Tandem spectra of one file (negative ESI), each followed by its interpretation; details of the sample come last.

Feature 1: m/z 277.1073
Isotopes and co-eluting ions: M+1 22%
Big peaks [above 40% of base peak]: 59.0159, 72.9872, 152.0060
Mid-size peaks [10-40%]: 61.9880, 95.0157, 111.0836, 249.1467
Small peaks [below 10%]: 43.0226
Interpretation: Ion formula probably C15H17O5-. A better scan would help confirm this. Much of the strong signal is not assigned to this ion. Elutes at 1.8 min. CE 30.

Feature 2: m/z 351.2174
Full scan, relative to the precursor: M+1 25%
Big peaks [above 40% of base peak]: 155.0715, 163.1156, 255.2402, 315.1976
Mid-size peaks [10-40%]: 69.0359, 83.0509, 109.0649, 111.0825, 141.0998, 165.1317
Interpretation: Ion formula C20H31O5-; adduct and structure open. Much of the strong signal is not assigned to this ion. Elutes at 1.8 min. CE 30.

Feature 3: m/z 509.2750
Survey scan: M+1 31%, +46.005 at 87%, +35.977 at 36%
Big peaks [above 40% of base peak]: 253.0938 [C9H17O8-]
Mid-size peaks [10-40%]: 229.1959 [C17H25-], 273.1853 [C18H25O2-]
Small peaks [below 10%]: 161.0446 [C6H9O5-]
Interpretation: Probably MGMG 18:5, C27H42O9, as [M-H]-. Elutes at 1.8 min. CE 30.

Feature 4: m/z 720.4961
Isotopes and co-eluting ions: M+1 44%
Big peaks [above 40% of base peak]: 720.5013 [C41H71NO7P- precursor]
Mid-size peaks [10-40%]: 301.2165 [C20H29O2-]
Small peaks [below 10%]: 257.2285 [C19H29-], 436.2858
Interpretation: Tentatively the lipid PE O-36:6 (C41H72NO7P, [M-H]-). Elutes at 1.8 min. CE 30.

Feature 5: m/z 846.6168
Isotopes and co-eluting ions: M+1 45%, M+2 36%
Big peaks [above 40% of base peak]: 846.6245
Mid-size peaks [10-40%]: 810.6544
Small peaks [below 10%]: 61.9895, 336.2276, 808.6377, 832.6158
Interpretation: Ion formula probably C46H87NO10P-. The selected precursor is its M+2 isotope peak. Elutes at 1.8 min. CE 30.

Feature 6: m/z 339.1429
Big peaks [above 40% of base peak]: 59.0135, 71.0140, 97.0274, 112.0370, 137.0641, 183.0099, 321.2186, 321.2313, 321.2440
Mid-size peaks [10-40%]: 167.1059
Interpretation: Ion formula probably C17H23O7-. A better scan would help confirm this. The spectrum may be mixed. Elutes at 1.8 min. CE 30.

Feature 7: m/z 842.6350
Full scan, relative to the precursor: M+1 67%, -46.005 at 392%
Big peaks [above 40% of base peak]: 782.6192 [C45H84NO9- (C2H4O2 lost)]
Interpretation: Ion formula probably C47H88NO11-. Elutes at 1.8 min. CE 30.

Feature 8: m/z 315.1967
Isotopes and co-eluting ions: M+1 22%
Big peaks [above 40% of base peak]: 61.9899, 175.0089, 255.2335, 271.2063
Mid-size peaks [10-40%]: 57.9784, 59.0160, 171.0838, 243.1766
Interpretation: Ion formula C20H27O3-; adduct and structure open. Much of the strong signal is not assigned to this ion. Elutes at 1.8 min. CE 30.

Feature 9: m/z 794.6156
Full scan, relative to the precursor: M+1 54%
Big peaks [above 40% of base peak]: 794.6162 [C46H84NO9- precursor]
Small peaks [below 10%]: 89.0239 [C3H5O3-], 179.0556 [C6H11O6-], 614.5486, 632.5563, 730.9672, 782.6259
Interpretation: Probably HexCer 40:3;O3, C46H85NO9, as [M-H]-. Elutes at 1.8 min. CE 30.

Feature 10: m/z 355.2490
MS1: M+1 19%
Big peaks [above 40% of base peak]: 319.2291 [C20H31O3- (2 H2O lost)]
Small peaks [below 10%]: 337.2394 [C20H33O4- (H2O lost)]
Interpretation: Ion C20H35O5-, likely [M-H]- of C20H36O5; structure open. Class: Fatty Acyls. Elutes at 1.8 min. CE 30.
Chance of each structure for C20H36O5 [M-H]-: 13,14-dihydro Prostaglandin E1, CCCCCC(O)CCC1C(O)CC(=O)C1CCCCCCC(=O)O (0.12) | none of these (0.88)

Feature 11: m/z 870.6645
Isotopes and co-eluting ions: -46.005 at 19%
Big peaks [above 40% of base peak]: 810.6486 [C47H88NO9- (C2H4O2 lost)]
Interpretation: Ion formula probably C49H92NO11-. Elutes at 1.8 min. CE 30.

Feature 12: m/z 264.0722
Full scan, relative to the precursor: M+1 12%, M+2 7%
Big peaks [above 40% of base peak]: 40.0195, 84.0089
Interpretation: Mass differences fit C6H12O6 to 84.0089. Tentative formulas, best first: C9H14NO8- (score 0.88, explains 96%); C10H18NO3S2- (score 0.09, explains 100%). Top candidate: [M-H]- of C9H15NO8. Assuming C9H14NO8-: fragment formulas: 84.0089 C3H2NO2-, 40.0195 C2H2N-. Elutes at 1.8 min. CE 30.

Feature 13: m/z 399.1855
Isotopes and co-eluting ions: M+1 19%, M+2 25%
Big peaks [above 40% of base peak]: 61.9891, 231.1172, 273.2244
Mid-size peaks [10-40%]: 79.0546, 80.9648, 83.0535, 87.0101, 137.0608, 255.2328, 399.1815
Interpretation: Ion formula probably C20H29O8-. The selected precursor is its M+2 isotope peak. Elutes at 1.8 min. CE 30.

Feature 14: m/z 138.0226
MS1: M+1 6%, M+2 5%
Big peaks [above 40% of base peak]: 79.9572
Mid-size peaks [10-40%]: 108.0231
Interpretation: Tentatively Homotaurine, NCCCS(=O)(=O)O (C3H9NO3S, [M-H]-). Elutes at 1.9 min. CE 30.
Chance of each structure for C3H9NO3S [M-H]-: Homotaurine, NCCCS(=O)(=O)O (0.52) | N-Methyltaurine, CNCCS(=O)(=O)O (0.09) | none of these (0.39)

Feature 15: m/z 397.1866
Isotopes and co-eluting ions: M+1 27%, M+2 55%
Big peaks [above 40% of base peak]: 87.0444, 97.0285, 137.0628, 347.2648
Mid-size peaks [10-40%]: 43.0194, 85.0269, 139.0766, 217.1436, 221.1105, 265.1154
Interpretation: Ion formula probably C20H29O8-. Elutes at 1.9 min. CE 30.

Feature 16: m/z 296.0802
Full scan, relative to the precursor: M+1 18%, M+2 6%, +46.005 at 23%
Big peaks [above 40% of base peak]: 43.0193 [C2H3O-], 71.0139 [C3H3O2-], 97.0289 [C5H5O2-], 113.0257
Mid-size peaks [10-40%]: 57.0406, 59.0155, 61.9899, 75.0114, 79.0172 [C3HN3-•], 138.0223
Interpretation: Ion formula probably C11H14N5O3S-. A better scan would help confirm this. Elutes at 1.9 min. CE 30.

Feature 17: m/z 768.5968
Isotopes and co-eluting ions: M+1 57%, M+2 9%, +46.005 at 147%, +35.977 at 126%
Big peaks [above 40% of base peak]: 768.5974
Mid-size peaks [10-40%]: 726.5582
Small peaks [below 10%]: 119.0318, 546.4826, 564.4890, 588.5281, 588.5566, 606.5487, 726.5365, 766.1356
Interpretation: Ion formula probably C44H82NO9-. A better scan would help confirm this. Elutes at 1.9 min. CE 30.

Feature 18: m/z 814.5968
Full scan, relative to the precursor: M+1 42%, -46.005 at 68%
Big peaks [above 40% of base peak]: 754.5872
Small peaks [below 10%]: 740.5147, 753.5800 [C44H82O7P- (CH3NO2 lost)]
Interpretation: Ion formula probably C45H85NO9P-. Class: Glycerophospholipids. Elutes at 1.9 min. CE 30.

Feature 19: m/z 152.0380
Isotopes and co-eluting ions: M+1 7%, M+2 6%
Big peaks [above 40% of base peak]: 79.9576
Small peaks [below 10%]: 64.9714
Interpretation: Ion formula probably C4H10NO3S-. Elutes at 1.9 min. CE 30.
Chance of each structure for C4H11NO3S [M-H]-: methyl(propan-2-yl)sulfamic acid, CC(C)N(C)S(=O)(=O)O (in silico) (0.07) | 2-(Dimethylamino)ethanesulfonic acid, CN(C)CCS(=O)(=O)O (0.03) | none of these (0.90)

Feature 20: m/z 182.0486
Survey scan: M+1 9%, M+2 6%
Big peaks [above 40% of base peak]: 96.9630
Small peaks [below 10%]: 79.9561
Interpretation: Ion formula C5H12NO4S-; adduct and structure open. A better scan would help confirm this. Much of the strong signal is not assigned to this ion. Elutes at 1.9 min. CE 30.

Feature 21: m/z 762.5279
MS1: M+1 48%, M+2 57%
Big peaks [above 40% of base peak]: 726.5504 [C41H76NO9- (HCl lost)], 762.5291 [C41H77ClNO9- precursor]
Small peaks [below 10%]: 726.5908
Interpretation: Probably HexCer 35:2;O3, C41H77NO9, as [M+Cl]-. Another ion of the same compound would help confirm this. Elutes at 1.9 min. CE 30.

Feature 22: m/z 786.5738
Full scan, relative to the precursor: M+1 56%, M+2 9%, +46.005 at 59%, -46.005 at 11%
Big peaks [above 40% of base peak]: 726.5558 [C41H76NO9- (C2H4O2 lost)]
Interpretation: Ion formula probably C43H80NO11-. A better scan would help confirm this. Elutes at 1.9 min. CE 30.

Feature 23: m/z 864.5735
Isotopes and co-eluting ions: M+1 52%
Big peaks [above 40% of base peak]: 790.5423 [C45H77NO8P- (C3H6O2 lost)]
Mid-size peaks [10-40%]: 780.5989
Small peaks [below 10%]: 327.2314, 864.5713 [C48H83NO10P- precursor]
Interpretation: Probably PC 38:6, C46H80NO8P, as [M+CH3COO]-. Elutes at 1.9 min. CE 30.

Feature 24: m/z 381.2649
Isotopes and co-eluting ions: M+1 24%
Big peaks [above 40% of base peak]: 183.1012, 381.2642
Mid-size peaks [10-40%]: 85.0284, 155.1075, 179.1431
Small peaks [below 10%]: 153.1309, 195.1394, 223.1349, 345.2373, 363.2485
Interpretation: Ion formula C22H37O5-; adduct and structure open. A better scan would help confirm this. Elutes at 1.9 min. CE 30.

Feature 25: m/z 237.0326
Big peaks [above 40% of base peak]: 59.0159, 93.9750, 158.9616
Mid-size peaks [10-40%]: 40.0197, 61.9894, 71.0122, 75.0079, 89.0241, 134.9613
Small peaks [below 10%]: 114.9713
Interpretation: Fragments with one fitting formula: 40.0197 C2H2N-. The spectrum may be mixed. Elutes at 1.9 min. CE 30.

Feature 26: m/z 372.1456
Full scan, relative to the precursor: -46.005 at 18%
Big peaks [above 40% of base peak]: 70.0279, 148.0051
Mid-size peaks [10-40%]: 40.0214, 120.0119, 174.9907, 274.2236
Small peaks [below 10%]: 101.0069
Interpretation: Ion formula probably C20H22NO6-. Another ion of the same compound would help confirm this. Elutes at 1.9 min. CE 30.

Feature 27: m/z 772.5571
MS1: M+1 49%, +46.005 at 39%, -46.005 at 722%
Big peaks [above 40% of base peak]: 712.5375 [C40H74NO9- (C2H4O2 lost)]
Small peaks [below 10%]: 532.4664, 752.5734
Interpretation: Ion formula probably C42H78NO11-. Elutes at 1.9 min. CE 30.

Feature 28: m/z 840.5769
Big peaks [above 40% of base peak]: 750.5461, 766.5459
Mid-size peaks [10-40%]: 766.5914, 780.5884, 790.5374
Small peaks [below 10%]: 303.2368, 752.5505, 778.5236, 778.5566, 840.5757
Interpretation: Ion formula probably C46H83NO10P-. A better scan would help confirm this. Elutes at 1.9 min. CE 30.

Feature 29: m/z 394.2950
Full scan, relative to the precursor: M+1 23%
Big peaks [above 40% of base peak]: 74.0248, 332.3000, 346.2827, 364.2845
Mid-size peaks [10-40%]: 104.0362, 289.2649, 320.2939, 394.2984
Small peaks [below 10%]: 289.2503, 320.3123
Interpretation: Mass differences fit CH2O to 364.2845, C2H2O3 to 320.2939. Fragments with one fitting formula: 74.0248 C2H4NO2-. Possible markers: 74.0248 (glycinate). Elutes at 1.9 min. CE 30.

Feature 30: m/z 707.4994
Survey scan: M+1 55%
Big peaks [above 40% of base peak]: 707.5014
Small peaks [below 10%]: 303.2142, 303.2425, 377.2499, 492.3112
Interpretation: Ion formula probably C41H72O7P-. A better scan would help confirm this. Elutes at 1.9 min. CE 30.

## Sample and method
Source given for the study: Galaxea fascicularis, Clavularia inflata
MS platform: ABI Sciex 6600 TripleTOF
Preparation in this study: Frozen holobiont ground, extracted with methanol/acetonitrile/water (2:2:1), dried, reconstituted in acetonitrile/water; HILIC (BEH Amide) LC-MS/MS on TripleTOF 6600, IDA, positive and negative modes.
Run details: time: 72 h; treatment: control (27 °C); method: HILIC, negative mode; material: whole coral holobiont; chromatography: HILIC; ACQUITY UPLC BEH Amide (100 x 2.1mm,1.7um)
Data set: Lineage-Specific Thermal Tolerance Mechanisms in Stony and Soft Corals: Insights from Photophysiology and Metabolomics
